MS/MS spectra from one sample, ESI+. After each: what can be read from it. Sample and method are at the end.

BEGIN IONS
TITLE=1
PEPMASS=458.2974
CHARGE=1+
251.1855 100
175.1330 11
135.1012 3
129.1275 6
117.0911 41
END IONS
By mass alone: 129.1275 C8H17O+, 117.0911 C6H13O2+. Formula candidates: C20H44NO10+ (score 0.47, explains 92%). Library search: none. Observed at 128 s.

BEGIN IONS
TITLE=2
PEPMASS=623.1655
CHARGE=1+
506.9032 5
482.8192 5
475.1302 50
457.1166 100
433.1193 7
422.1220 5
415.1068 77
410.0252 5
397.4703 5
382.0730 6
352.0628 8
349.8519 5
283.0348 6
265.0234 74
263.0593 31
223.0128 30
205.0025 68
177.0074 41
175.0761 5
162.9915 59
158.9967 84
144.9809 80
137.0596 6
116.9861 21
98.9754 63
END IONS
Formula candidates: C25H37O14P2+ (score 0.23, explains 98%). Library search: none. Observed at 116 s.

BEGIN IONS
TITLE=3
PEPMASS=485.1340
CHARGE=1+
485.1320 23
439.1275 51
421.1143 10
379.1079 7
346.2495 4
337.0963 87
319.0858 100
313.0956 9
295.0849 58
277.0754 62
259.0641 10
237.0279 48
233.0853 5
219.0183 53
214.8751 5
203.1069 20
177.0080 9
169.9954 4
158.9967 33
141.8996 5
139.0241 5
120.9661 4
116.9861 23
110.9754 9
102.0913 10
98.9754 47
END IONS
Neutral losses: CH2O2 to 439.1275. By mass alone: 102.0913 C5H12NO+. No confident formula. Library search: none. Observed at 98 s.

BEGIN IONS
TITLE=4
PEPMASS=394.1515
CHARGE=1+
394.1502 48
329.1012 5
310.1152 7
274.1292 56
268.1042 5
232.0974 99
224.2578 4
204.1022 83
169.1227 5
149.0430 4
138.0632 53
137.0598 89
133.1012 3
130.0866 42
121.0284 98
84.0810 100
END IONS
Neutral losses: C6H10O5 to 232.0974. By mass alone: 169.1227 C10H17O2+, 130.0866 C6H12NO2+, 84.0810 C5H10N+. No confident formula. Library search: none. Observed at 127 s.

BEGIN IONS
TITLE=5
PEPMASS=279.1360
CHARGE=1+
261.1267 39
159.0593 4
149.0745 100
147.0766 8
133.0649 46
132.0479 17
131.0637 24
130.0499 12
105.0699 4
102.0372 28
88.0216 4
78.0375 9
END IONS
By mass alone: 147.0766 C5H11N2O3+, 130.0499 C5H8NO3+. No confident formula. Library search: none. Observed at 90 s.

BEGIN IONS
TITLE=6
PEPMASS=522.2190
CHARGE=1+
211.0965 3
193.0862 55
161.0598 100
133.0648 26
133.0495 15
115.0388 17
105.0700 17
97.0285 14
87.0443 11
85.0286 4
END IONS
Tentatively COc1cc(C=CCO)cc(OC)c1OC1OC(CO)C(O)C(O)C1OC1OCC(O)(CO)C1O or a related isomer (C22H32O13, [M+NH4]+). (p = 0.53). Observed at 109 s.
Fragment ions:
m/z 85.0286 C4H5O2+
m/z 87.0443 C4H7O2+
m/z 97.0285 C5H5O2+
m/z 105.0700 C8H9+
m/z 115.0388 C5H7O3+
m/z 133.0495 C5H9O4+
m/z 133.0648 C9H9O+
m/z 161.0598 C10H9O2+
m/z 193.0862 C11H13O3+
Possible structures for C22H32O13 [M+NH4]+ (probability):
Tinosinen, COc1cc(C=CCO)cc(OC)c1OC1OC(CO)C(O)C(OC2OCC(O)(CO)C2O)C1O 28%
COc1cc(C=CCO)cc(OC)c1OC1OC(CO)C(O)C(O)C1OC1OCC(O)(CO)C1O 19%
COc1cc(C=CCO)cc(OC2OC(CO)C(O)C(O)C2OC2OCC(O)(CO)C2O)c1OC 5%
COc1cc(C=CCO)cc(OC)c1OC1OCC(O)(COC2OC(CO)C(O)C(O)C2O)C1O 5%
COc1cc(C=CCO)cc(OC)c1OC1OC(COC2OCC(O)(CO)C2O)C(O)C(O)C1O 5%
something else 38%

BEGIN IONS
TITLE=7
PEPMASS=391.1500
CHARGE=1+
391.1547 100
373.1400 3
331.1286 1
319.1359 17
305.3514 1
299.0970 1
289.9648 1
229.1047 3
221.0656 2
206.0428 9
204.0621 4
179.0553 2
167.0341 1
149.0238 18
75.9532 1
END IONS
Neutral losses: H2O to 373.1400. Formula candidates: C15H29NaO8P+ (score 0.85, explains 75%). Top candidate: [M+Na]+ of C15H29O8P. If C15H29NaO8P+: fragments: 373.1400 C15H27NaO7P+, 331.1286 C13H25NaO6P+, 229.1047 C9H18NaO5+, 167.0341 C8H7O4+, 149.0238 C8H5O3+. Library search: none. Observed at 98 s.

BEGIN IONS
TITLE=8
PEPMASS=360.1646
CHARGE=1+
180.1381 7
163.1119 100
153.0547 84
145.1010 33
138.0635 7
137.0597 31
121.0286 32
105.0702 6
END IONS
By mass alone: 163.1119 C11H15O+, 153.0547 C8H9O3+, 145.1010 C11H13+, 105.0702 C8H9+. Formula candidates: C16H26NO8+ (score 0.37, explains 94%). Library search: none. Observed at 125 s.

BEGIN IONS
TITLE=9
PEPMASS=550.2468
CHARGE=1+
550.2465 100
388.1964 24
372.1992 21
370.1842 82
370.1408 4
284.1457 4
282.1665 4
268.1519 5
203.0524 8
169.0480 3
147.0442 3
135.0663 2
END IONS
Ion C22H41NNaO13+, likely [M+Na]+ of C22H41NO13; structure open. (p = 0.75). Observed at 127 s.
Fragment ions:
m/z 203.0524 C6H12NaO6+
m/z 268.1519 C12H23NNaO4+
m/z 370.1842 C16H29NNaO7+
m/z 372.1992 C16H31NNaO7+
m/z 388.1964 C18H30NO8+
m/z 550.2465 C22H41NNaO13+ precursor

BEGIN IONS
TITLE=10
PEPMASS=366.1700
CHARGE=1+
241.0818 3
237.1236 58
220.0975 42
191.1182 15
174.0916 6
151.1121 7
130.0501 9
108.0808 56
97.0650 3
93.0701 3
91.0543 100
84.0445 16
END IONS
Formula candidates: C14H28N3O6S+ (score 0.55, explains 95%). Top candidate: [M+H]+ of C14H27N3O6S. If C14H28N3O6S+: fragments: 237.1236 C12H17N2O3+, 220.0975 C12H14NO3+, 191.1182 C11H15N2O+, 174.0916 C11H12NO+, 151.1121 C10H15O+, 130.0501 C5H8NO3+, 108.0808 C7H10N+, 91.0543 C7H7+, 84.0445 C4H6NO+. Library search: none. Observed at 95 s.

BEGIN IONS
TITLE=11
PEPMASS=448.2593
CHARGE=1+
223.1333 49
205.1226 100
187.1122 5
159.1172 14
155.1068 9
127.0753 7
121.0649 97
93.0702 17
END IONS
By mass alone: 159.1172 C12H15+, 155.1068 C9H15O2+, 127.0753 C7H11O2+, 121.0649 C8H9O+, 93.0702 C7H9+. No confident formula. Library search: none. Observed at 90 s.

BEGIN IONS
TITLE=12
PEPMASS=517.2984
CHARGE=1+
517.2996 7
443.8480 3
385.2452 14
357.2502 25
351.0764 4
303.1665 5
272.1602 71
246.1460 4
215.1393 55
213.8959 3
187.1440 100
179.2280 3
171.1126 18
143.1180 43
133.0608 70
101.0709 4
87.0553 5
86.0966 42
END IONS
By mass alone: 143.1180 C7H15N2O+, 87.0553 C3H7N2O+, 86.0966 C5H12N+. Formula candidates: C22H41N6O8+ (score 0.09, explains 89%). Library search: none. Observed at 120 s.

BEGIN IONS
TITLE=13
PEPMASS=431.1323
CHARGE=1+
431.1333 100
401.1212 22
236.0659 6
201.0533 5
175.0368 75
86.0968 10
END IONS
Neutral losses: CH2O to 401.1212. By mass alone: 86.0968 C5H12N+. No confident formula. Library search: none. Observed at 115 s.

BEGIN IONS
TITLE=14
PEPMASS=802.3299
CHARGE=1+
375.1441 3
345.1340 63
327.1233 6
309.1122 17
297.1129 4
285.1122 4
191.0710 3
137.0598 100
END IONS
Ion formula probably C40H52NO16+. (p = 0.65). Observed at 127 s.
Fragment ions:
m/z 137.0598 C8H9O2+
m/z 309.1122 C19H17O4+
m/z 327.1233 C19H19O5+
m/z 345.1340 C19H21O6+
Possible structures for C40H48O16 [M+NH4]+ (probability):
COc1cc(C(O)C(CO)Oc2ccc(C(O)C(CO)Oc3ccc(C4Oc5c(OC)cc(C(O)C(O)CO)cc5C4CO)cc3OC)cc2OC)ccc1O (in silico) 16%
something else 84%

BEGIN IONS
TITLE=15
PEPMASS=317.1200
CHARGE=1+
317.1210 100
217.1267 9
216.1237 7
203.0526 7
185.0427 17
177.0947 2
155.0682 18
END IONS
Ion C12H22NaO8+, likely [M+Na]+ of C12H22O8; structure open. (p = 0.83). Observed at 92 s.
Fragment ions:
m/z 155.0682 C6H12NaO3+
m/z 185.0427 C6H10NaO5+
m/z 203.0526 C6H12NaO6+
m/z 317.1210 C12H22NaO8+ precursor

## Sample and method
Organism or sample type: Cucumis melo
MS platform: q-exactive
Treatment: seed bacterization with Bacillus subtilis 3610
Time: 45 days plant
Material: stem
Project: Bacterized plants 2 - control and 3610
Tags: Bacillus, melon
